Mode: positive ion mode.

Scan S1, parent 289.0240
289.024:100[C7H15O8P2+ precursor] 177.032:15[C6H10O4P+] 165.031:11[C5H10O4P+] 127.016:7[C2H8O4P+] 163.016:5[C5H8O4P+] 259.014:3[C6H13O7P2+ (CH2O lost)] 113.000:3[CH6O4P+] 195.042:3[C6H12O5P+ (CH3O3P lost)] 188.972:3[C2H7O6P2+] 206.982:2[C2H9O7P2+ (C5H6O lost)] 256.998:1[C6H11O7P2+ (CH4O lost)] 275.008:1[C6H13O8P2+ (CH2 lost)] 147.021:1[C5H8O3P+]
Likely COP1(=O)OCC2(CO1)COP(=O)(OC)OC2 (C7H14O8P2, [M+H]+). Confidence 0.78. Retention 2.4 min.
Candidates for C7H14O8P2 [M+H]+, with the chance of each: COP1(=O)OCC2(CO1)COP(=O)(OC)OC2 0.78; not listed 0.22

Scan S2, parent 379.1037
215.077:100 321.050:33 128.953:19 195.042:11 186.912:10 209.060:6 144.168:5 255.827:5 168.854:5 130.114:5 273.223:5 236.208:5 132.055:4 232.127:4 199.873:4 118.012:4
Candidate ion formulas, none certain: C19H15N4O5+ (51% of fragment height). Retention 2.6 min.

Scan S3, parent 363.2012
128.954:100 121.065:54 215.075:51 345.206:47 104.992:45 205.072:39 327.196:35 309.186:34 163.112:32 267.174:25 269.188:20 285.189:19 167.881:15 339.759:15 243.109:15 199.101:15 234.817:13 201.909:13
Fragments with one fitting formula: 163.112 C11H15O+, 121.065 C8H9O+. Retention 2.7 min.

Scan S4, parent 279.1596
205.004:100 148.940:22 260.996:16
Ion formula probably C16H23O4+. This scan alone may not settle the call. Much of the strong signal is not assigned to this ion. Retention 2.0 min.

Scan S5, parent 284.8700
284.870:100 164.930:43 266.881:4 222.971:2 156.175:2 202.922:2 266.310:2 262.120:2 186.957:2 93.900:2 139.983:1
Likely inorganic or metal-containing ion. Confidence 0.80. Retention 1.9 min.

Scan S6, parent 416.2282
216.123:100[C10H18NO4+] 416.228:86[C20H34NO8+ precursor] 202.108:69[C9H16NO4+] 123.117:28[C9H15+] 176.092:6[C7H14NO4+] 159.066:4[C7H11O4+] 242.139:4 162.076:4
Ion formula probably C20H34NO8+. Confidence 0.51. Retention 2.5 min.

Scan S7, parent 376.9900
330.988:100[C11H11N2O4S3+ (CH2O2 lost)] 376.994:81[C12H13N2O6S3+ precursor] 286.998:51[C10H11N2O2S3+ (C2H2O4 lost)] 316.972:9[C10H9N2O4S3+ (C2H4O2 lost)] 278.852:5
Ion formula probably C12H13N2O6S3+. Confidence 0.65. Retention 2.2 min.

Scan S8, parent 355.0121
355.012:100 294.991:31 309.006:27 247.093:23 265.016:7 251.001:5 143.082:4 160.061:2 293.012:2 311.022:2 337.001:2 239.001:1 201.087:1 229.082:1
Mass differences fit CH2O2 to 309.006, C2H4O2 to 294.991. Fragments with one fitting formula: 143.082 C6H11N2O2+. Retention 2.2 min.

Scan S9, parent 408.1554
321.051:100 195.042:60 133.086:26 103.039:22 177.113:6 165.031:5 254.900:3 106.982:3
Fragments with one fitting formula: 133.086 C6H13O3+, 103.039 C4H7O3+. Retention 2.3 min.

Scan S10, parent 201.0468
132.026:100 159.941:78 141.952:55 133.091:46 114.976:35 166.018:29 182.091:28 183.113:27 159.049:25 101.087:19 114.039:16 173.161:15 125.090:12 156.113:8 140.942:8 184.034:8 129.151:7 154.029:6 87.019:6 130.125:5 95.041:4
Composition C13H10Cl+; not identified further. This scan alone may not settle the call. Much of the strong signal is not assigned to this ion. Retention 3.2 min.

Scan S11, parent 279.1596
149.024:100[C8H5O3+] 260.863:19 220.888:10 252.929:9 220.972:5 221.118:5[C13H17O3+ (C3H6O lost)] 261.222:4 180.903:3 247.290:3 122.996:3 237.299:3
Likely formula C16H22O4 ([M+H]+, ion C16H23O4+). Confidence 0.71. Retention 2.9 min.
Candidates for C16H22O4 [M+H]+, with the chance of each: Dibutyl phthalate, CCCCOC(=O)c1ccccc1C(=O)OCCCC 0.14; Diisobutyl phthalate, CC(C)COC(=O)c1ccccc1C(=O)OCC(C)C 0.04; not listed 0.82

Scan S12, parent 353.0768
127.016:100[C2H8O4P+] 227.068:85[C7H16O6P+] 197.058:18[C6H14O5P+] 179.047:16[C6H12O4P+] 101.060:3
Likely formula C9H22O10P2 ([M+H]+, ion C9H23O10P2+). Confidence 0.83. Retention 2.6 min.
Candidates for C9H22O10P2 [M+H]+, with the chance of each: COP(=O)(OC)OCC(CO)(CO)COP(=O)(OC)OC (in silico) 0.18; not listed 0.82

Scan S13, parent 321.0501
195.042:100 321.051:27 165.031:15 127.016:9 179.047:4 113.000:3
Candidate ion formulas, none certain: C8H19O9P2+ (100% of fragment height); C14H15ClNaO5+ (100% of fragment height). The first would be C8H18O9P2 as [M+H]+. Under C8H19O9P2+: main product ions: 195.042 C6H12O5P+, 165.031 C5H10O4P+, 127.016 C2H8O4P+. Retention 2.4 min.

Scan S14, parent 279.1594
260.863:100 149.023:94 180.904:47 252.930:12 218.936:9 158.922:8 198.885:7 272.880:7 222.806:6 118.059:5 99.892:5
Composition C16H23O4+; not identified further. This scan alone may not settle the call. Retention 1.7 min.

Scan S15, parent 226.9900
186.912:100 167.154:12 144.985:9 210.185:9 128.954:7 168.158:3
Likely inorganic or metal-containing ion. Confidence 0.80. Retention 2.9 min.

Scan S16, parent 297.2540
297.254:100[C17H33N2O2+ precursor] 156.175:16[C10H22N+] 227.175:2[C12H23N2O2+ (C5H10 lost)] 214.954:2 279.230:1 182.154:1[C11H20NO+] 164.930:1 200.997:1
Likely formula C17H32N2O2 ([M+H]+, ion C17H33N2O2+). Confidence 0.70. Retention 1.7 min.

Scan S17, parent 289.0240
289.024:100[C7H15O8P2+ precursor] 177.031:14[C6H10O4P+] 165.031:11[C5H10O4P+] 127.016:7[C2H8O4P+] 163.016:5[C5H8O4P+] 259.014:3[C6H13O7P2+ (CH2O lost)] 113.000:3[CH6O4P+] 188.972:3[C2H7O6P2+] 195.042:3[C6H12O5P+ (CH3O3P lost)] 206.982:2[C2H9O7P2+ (C5H6O lost)] 147.021:1[C5H8O3P+] 256.998:1[C6H11O7P2+ (CH4O lost)] 275.008:1[C6H13O8P2+ (CH2 lost)]
Likely COP1(=O)OCC2(CO1)COP(=O)(OC)OC2 (C7H14O8P2, [M+H]+). Confidence 0.78. Retention 2.5 min.
Candidates for C7H14O8P2 [M+H]+, with the chance of each: COP1(=O)OCC2(CO1)COP(=O)(OC)OC2 0.78; not listed 0.22

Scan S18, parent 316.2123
316.212:100[C16H30NO5+ precursor] 216.123:25[C10H18NO4+] 102.091:24[C5H12NO+] 176.092:7[C7H14NO4+] 123.117:7[C9H15+] 184.170:2[C11H22NO+] 159.065:1[C7H11O4+] 128.107:1[C7H14NO+] 260.150:1[C12H22NO5+ (C4H8 lost)] 115.039:1 256.163:1
[M+H]+ of C16H29NO5; best candidate, uncertain: COC(=O)CCC(=O)OCCN1C(C)(C)CC(O)CC1(C)C. Confidence 0.61. Retention 3.1 min.
Candidates for C16H29NO5 [M+H]+, with the chance of each: COC(=O)CCC(=O)OCCN1C(C)(C)CC(O)CC1(C)C 0.61; C=C(CC(=O)OC)OOCCN1C(C)(C)CC(O)CC1(C)C 0.07; COC(=O)CCC(=O)OCCN1C(C)(C)CCC(O)C1(C)C 0.05; not listed 0.27

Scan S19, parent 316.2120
316.213:100[C16H30NO5+ precursor] 216.124:37[C10H18NO4+] 257.175:18[C14H25O4+ (C2H5NO lost)] 176.092:12[C7H14NO4+] 102.091:9[C5H12NO+] 274.892:4 155.143:3[C10H19O+] 123.117:3[C9H15+] 256.881:2 256.162:2 159.065:2[C7H11O4+] 270.055:2 144.103:2[C7H14NO2+] 256.965:1 257.889:1 260.148:1 184.170:1
Likely formula C16H29NO5 ([M+H]+, ion C16H30NO5+). Confidence 0.76. Retention 3.3 min.
Candidates for C16H29NO5 [M+H]+, with the chance of each: COC(=O)CCC(=O)OCCN1C(C)(C)CC(O)CC1(C)C 0.37; C=C(CC(=O)OC)OOCCN1C(C)(C)CC(O)CC1(C)C 0.17; not listed 0.46

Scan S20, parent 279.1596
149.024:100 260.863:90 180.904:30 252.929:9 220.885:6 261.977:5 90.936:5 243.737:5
Composition C16H23O4+; not identified further. This scan alone may not settle the call. Retention 1.9 min.

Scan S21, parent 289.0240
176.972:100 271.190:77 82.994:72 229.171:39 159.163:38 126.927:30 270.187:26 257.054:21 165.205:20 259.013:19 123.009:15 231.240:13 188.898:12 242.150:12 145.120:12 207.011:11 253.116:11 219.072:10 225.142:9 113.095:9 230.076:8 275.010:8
Composition C7H15O8P2+; not identified further. This scan alone may not settle the call. Much of the strong signal is not assigned to this ion. Retention 2.4 min.

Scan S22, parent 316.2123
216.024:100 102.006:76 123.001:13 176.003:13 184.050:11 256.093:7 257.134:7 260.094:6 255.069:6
Composition C16H30NO5+; not identified further. This scan alone may not settle the call. Much of the strong signal is not assigned to this ion. Retention 3.1 min.

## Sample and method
Species: Homo sapiens
Instrument: LTQ Velos ETD
Clinical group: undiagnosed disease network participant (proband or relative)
Material: blood plasma
Method: LC-MS/MS lipidomics positive mode
Dataset: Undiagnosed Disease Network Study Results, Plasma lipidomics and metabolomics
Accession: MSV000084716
